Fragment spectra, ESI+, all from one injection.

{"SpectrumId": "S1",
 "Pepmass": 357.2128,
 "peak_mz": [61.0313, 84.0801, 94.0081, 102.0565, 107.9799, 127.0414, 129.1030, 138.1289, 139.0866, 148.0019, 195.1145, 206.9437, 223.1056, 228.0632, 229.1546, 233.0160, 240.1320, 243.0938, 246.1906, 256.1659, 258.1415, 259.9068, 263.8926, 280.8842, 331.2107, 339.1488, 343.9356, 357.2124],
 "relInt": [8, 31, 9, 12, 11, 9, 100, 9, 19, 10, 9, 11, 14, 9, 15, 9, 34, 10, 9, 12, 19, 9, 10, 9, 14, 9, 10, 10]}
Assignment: Fragments with one fitting formula: 138.1289 C9H16N+, 84.0801 C5H10N+. Eluted at 43 s.

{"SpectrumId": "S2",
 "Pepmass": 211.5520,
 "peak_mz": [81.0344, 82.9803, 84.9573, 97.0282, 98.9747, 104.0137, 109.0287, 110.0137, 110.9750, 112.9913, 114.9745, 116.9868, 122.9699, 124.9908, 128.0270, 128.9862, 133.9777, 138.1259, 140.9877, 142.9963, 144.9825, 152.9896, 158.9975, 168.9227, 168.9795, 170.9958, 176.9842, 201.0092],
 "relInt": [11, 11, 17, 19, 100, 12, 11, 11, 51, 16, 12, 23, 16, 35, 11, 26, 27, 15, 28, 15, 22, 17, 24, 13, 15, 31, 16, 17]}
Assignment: Unknown. Eluted at 43 s.

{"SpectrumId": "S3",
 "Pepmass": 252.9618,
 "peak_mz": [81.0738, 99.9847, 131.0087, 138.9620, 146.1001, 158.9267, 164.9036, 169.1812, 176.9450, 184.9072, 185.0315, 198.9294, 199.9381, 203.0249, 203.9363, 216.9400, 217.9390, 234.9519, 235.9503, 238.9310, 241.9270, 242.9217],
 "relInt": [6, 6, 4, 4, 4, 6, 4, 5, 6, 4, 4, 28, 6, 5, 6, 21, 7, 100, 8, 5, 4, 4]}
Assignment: Reads as inorganic or metal-containing ion. This scan alone may not settle the call. Eluted at 54 s.

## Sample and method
Species: Homo sapiens
Mass spectrometer: maXis
Preparation in this study: Breast milk extracted with different solvents; C18 reversed-phase UHPLC, Bruker maXis Impact, positive mode LC-MS/MS.
Method: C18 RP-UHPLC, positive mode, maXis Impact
Material: breast milk
Data set: Breast Milk metabolomics - Solvent Screen
Tags: Breast Milk
